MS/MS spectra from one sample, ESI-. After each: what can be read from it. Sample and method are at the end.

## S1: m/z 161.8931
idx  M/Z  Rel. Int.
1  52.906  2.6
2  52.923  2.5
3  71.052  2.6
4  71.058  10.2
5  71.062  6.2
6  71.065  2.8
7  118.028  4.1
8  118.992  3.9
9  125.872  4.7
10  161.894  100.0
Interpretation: Precursor loses 2 H2O to 125.872. Formula: undetermined. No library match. The spectrum may be mixed. Observed at 36.3 min. CE 21.5.

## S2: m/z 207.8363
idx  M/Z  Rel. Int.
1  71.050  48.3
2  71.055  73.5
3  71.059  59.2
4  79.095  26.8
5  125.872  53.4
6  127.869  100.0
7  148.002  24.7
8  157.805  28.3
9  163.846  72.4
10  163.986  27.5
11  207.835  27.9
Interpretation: Precursor loses CO2 to 163.846. Formula: undetermined. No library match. Observed at 40.7 min. CE 21.5.

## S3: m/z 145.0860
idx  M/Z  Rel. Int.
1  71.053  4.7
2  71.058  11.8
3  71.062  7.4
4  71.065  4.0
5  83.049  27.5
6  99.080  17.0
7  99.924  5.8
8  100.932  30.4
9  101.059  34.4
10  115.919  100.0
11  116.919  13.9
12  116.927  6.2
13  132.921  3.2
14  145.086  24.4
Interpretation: Formula: undetermined. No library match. The spectrum may be mixed. Observed at 37.1 min. CE 21.5.

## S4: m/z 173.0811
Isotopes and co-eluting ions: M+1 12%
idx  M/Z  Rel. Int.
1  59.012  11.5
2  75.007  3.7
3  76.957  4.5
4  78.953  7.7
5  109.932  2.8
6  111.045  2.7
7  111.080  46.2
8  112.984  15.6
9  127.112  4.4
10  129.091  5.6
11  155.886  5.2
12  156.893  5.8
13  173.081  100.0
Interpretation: Precursor loses CO2 to 129.091. Formula: undetermined. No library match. Observed at 36.0 min. CE 21.5.

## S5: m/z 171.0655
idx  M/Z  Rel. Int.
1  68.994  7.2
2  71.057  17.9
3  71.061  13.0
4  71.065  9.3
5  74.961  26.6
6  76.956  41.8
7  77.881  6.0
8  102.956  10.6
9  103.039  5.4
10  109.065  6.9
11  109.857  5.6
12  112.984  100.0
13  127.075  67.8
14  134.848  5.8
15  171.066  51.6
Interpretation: Precursor loses CO2 to 127.075. Formula: undetermined. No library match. The spectrum may be mixed. Observed at 37.8 min. CE 21.5.

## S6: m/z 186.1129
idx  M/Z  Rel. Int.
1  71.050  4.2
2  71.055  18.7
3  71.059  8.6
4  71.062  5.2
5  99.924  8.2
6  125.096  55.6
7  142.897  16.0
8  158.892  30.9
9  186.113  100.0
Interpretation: Formula: undetermined. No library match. Observed at 39.8 min. CE 21.5.

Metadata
Source: Solanum lycopersicum
Mass spectrometer: Thermo Q Exactive Plus Orbitrap
Extract: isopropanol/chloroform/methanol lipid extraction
Strain: Moneymaker
Treatment: control (no waterlogging)
Method: C30 reversed phase, negative mode
Material: roots
Title: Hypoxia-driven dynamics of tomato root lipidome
